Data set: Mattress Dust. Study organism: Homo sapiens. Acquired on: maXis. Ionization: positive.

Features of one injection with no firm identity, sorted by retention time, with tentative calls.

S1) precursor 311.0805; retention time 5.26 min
156.0759 = 1.000 "C6H10N3O2+"
108.0447 = 0.382 "C6H6NO+"
156.0110 = 0.362 "C6H6NO2S+"
311.0785 = 0.277 "C12H15N4O4S+ precursor"
245.1025 = 0.125 "C12H13N4O2+ (loss of H2O2S)"
154.0595 = 0.117 "C6H8N3O2+"
173.0587 = 0.108
155.0675 = 0.093
218.0205 = 0.091
109.0469 = 0.075
127.0513 = 0.062 "C5H7N2O2+"
230.0795 = 0.059
141.0562 = 0.058
157.0783 = 0.049
Identity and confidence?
[M+H]+ of C12H14N4O4S, probably Sulfadimethoxine, COc1cc(NS(=O)(=O)c2ccc(N)cc2)nc(OC)n1. Likely class: Benzene and substituted derivatives. Estimated probability 0.78.
Candidates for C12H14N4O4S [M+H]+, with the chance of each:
  78% Sulfadimethoxine, COc1cc(NS(=O)(=O)c2ccc(N)cc2)nc(OC)n1
  9% sulphamoprine, COc1cc(OC)nc(NS(=O)(=O)c2ccc(N)cc2)n1
  5% Sulfadoxine, COc1ncnc(NS(=O)(=O)c2ccc(N)cc2)c1OC
  8% not listed

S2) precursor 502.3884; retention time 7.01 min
128.0702 = 1.000 "C6H10NO2+"
502.3871 = 0.203 "C31H52NO4+ precursor"
100.0761 = 0.198 "C5H10NO+"
129.0749 = 0.112
456.3855 = 0.055 "C30H50NO2+ (loss of CH2O2)"
Identity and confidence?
Tentative composition C31H52NO4+. Likely class: Steroids and steroid derivatives. Estimated probability 0.72.

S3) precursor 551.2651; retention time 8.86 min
551.2652 = 1.000 "C33H35N4O4+ precursor"
522.2272 = 0.273
523.2298 = 0.149 "C31H31N4O4+ (loss of C2H4)"
479.2803 = 0.058 "C31H35N4O+ (loss of C2O3)"
524.2298 = 0.033
463.2116 = 0.027 "C29H27N4O2+ (loss of C4H8O2)"
480.2826 = 0.024
494.2249 = 0.021
479.2081 = 0.019 "C29H27N4O3+ (loss of C4H8O)"
521.2518 = 0.019 "C32H33N4O3+ (loss of CH2O)"
450.2373 = 0.018
507.2039 = 0.016 "C30H27N4O4+ (loss of C3H8)"
525.2868 = 0.015
464.2146 = 0.014
Annotation?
Likely formula C33H34N4O4 ([M+H]+, ion C33H35N4O4+). Likely class: Tetrapyrroles and derivatives. Estimated probability 0.75.
Candidates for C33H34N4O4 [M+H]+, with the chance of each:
  20% CCCC1=C(C)c2cc3nc(cc4[nH]c(cc5[nH]c6c(c1n2)C(=O)OC(=O)c6c5C)C(CC)C4C)C(C(C)=O)=C3C
  5% CCC1=C(C)C2=NC1=CC1=NC3=C(C(=O)OC(=O)C3=C1C)C1=NC(=CC3=NC(=C2)C(CC)=C3C)C(C)C1CCCO (in silico)
  75% not listed

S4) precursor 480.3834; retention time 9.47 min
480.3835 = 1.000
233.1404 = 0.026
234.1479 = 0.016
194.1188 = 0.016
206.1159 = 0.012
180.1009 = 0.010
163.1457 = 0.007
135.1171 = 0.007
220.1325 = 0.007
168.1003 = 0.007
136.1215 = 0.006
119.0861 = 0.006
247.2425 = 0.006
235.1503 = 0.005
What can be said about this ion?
Candidate ion formulas, none certain: C32H50NO2+ (score 0.80, explains 87%). Assuming C32H50NO2+: fragments: 247.2425 C18H31+, 234.1479 C14H20NO2+, 220.1325 C13H18NO2+, 206.1159 C12H16NO2+, 194.1188 C11H16NO2+, 180.1009 C10H14NO2+, 168.1003 C9H14NO2+, 135.1171 C10H15+, 119.0861 C9H11+. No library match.

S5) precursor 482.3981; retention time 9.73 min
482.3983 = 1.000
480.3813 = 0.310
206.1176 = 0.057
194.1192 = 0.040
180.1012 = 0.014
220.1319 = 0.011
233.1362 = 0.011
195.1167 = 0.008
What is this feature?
Candidate ion formulas, none certain: C32H52NO2+ (score 0.79, explains 93%). Top candidate: [M+H]+ of C32H51NO2. Assuming C32H52NO2+: fragments: 206.1176 C12H16NO2+, 194.1192 C11H16NO2+, 180.1012 C10H14NO2+. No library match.

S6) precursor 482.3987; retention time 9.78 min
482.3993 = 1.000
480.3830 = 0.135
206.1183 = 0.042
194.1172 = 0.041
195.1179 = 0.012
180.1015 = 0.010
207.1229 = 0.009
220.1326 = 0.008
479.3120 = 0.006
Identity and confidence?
Candidate ion formulas, none certain: C32H52NO2+ (score 0.77, explains 94%). Top candidate: [M+H]+ of C32H51NO2. Assuming C32H52NO2+: fragments: 220.1326 C13H18NO2+, 206.1183 C12H16NO2+, 194.1172 C11H16NO2+, 180.1015 C10H14NO2+. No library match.

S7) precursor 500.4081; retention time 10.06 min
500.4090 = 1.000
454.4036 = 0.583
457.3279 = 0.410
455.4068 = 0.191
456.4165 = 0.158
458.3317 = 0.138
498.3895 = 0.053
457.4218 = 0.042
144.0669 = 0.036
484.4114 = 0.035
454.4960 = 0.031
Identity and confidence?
Neutral losses: CO2 to 456.4165, CH2O2 to 454.4036. No confident formula. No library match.

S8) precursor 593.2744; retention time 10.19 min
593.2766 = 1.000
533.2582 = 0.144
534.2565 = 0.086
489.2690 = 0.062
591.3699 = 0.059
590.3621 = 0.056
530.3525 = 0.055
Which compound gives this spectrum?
Tentative composition C32H42NaO9+. A better scan would help confirm this.

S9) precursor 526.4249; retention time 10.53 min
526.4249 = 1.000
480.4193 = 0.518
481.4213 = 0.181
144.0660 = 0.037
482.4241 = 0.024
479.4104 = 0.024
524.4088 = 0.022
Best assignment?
Neutral losses: CH2O2 to 480.4193. Candidate ion formulas, none certain: C34H56NO3+ (score 0.67, explains 91%). Top candidate: [M+H]+ of C34H55NO3. Assuming C34H56NO3+: peaks explained: 480.4193 C33H54NO+, 144.0660 C6H10NO3+. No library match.

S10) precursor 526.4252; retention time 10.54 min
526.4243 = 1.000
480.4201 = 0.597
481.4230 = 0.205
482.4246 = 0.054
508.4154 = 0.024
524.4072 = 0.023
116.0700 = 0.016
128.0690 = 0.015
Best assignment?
Neutral losses: CH2O2 to 480.4201. Candidate ion formulas, none certain: C29H56N3O5+ (score 0.11, explains 100%). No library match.

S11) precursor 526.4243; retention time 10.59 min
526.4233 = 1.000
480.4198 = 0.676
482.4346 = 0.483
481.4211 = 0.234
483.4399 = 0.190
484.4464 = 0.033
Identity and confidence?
Neutral losses: CO2 to 482.4346, CH2O2 to 480.4198. No confident formula. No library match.

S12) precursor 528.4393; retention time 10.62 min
528.4385 = 1.000 "C34H58NO3+ precursor"
482.4334 = 0.586 "C33H56NO+ (loss of CH2O2)"
526.4239 = 0.435
480.4183 = 0.338 "C33H54NO+ (loss of CH4O2)"
483.4374 = 0.171
481.4224 = 0.144
484.4447 = 0.050 "C33H58NO+ (loss of CO2)"
510.4325 = 0.028 "C34H56NO2+ (loss of H2O)"
511.4426 = 0.027
Identity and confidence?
Tentative composition C34H58NO3+. Estimated probability 0.64.

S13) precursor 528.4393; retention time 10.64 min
528.4393 = 1.000 "C34H58NO3+ precursor"
526.4228 = 0.515
480.4209 = 0.502 "C33H54NO+ (loss of CH4O2)"
482.4329 = 0.436 "C33H56NO+ (loss of CH2O2)"
483.4410 = 0.240
481.4240 = 0.235
484.4458 = 0.067
Which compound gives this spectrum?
Tentative composition C34H58NO3+. Estimated probability 0.64.

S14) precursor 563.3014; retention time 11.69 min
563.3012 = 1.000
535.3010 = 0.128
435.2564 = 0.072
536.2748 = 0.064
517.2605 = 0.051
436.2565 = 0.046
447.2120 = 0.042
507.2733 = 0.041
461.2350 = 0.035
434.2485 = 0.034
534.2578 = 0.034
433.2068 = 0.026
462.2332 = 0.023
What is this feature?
Neutral losses: CO to 535.3010, C2H6O to 517.2605. No confident formula. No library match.

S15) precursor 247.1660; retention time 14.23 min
124.0870 = 1.000 "C6H10N3+"
148.0862 = 0.346 "C8H10N3+ (loss of C4H9N3)"
165.1123 = 0.150 "C8H13N4+ (loss of C4H6N2)"
107.0602 = 0.096 "C6H7N2+"
125.0890 = 0.062
189.1128 = 0.041 "C10H13N4+ (loss of C2H6N2)"
149.0884 = 0.039
What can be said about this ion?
Tentative composition C12H19N6+. Estimated probability 0.74.

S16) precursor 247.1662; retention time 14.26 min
124.0872 = 1.000 "C6H10N3+"
148.0864 = 0.302 "C8H10N3+ (loss of C4H9N3)"
165.1135 = 0.115 "C8H13N4+ (loss of C4H6N2)"
107.0606 = 0.079 "C6H7N2+"
125.0901 = 0.051
189.1135 = 0.039
149.0884 = 0.037
166.1160 = 0.022
Identity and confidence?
Tentative composition C12H19N6+. Estimated probability 0.74.
